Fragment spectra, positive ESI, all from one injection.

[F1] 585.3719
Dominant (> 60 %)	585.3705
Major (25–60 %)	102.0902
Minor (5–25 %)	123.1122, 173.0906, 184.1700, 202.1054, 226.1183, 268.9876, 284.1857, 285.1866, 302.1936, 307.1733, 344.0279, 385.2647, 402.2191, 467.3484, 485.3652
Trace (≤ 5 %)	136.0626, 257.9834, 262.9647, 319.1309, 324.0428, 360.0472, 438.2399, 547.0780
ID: Best ion formula, uncertain: C30H53N2O9+. A better scan would help confirm this. Retention 140 s.
Peak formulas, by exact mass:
585.3705 C30H53N2O9+ (precursor)
467.3484 C26H47N2O5+
319.1309 C21H19O3+
307.1733 C14H27O7+
302.1936 C15H28NO5+
284.1857 C15H26NO4+
226.1183 C12H18O4+•
184.1700 C11H22NO+
173.0906 C7H13N2O3+
136.0626 C7H8N2O+•
102.0902 C5H12NO+

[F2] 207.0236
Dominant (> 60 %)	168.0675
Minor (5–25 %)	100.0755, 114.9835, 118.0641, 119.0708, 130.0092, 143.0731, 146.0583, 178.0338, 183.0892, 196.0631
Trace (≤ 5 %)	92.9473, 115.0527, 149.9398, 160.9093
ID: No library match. Formula: undetermined. Retention 44 s.

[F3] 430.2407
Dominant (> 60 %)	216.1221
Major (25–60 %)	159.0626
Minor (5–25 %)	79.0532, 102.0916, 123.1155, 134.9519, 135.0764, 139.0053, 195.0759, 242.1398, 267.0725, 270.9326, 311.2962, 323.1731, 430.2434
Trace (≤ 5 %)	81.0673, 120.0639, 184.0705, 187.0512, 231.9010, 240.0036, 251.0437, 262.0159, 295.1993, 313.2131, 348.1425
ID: Tentatively COC(=O)CCC(=O)OCCN1C(C)(C)CC(OC(=O)CCC(=O)OC)CC1(C)C (C21H35NO8, [M+H]+). A better scan would help confirm this. Retention 183 s.
Peak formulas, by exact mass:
430.2434 C21H36NO8+ (precursor)
216.1221 C10H18NO4+
123.1155 C9H15+
102.0916 C5H12NO+
79.0532 C6H7+
Possible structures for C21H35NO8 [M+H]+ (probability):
0.65 COC(=O)CCC(=O)OCCN1C(C)(C)CC(OC(=O)CCC(=O)OC)CC1(C)C
0.35 other

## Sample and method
Sample origin: Pseudomonas aeruginosa
Instrument: impact
This injection: medium: SCFM1 with 0.5% porcine gastric mucin; time: 72 h; strain: PAO1
Title: Porcine Gastric Mucin Impacts Pseudomonas aeruginosa Chemotype
Tags: mucin, porcine gastric mucin, artificial sputum medium, ASM
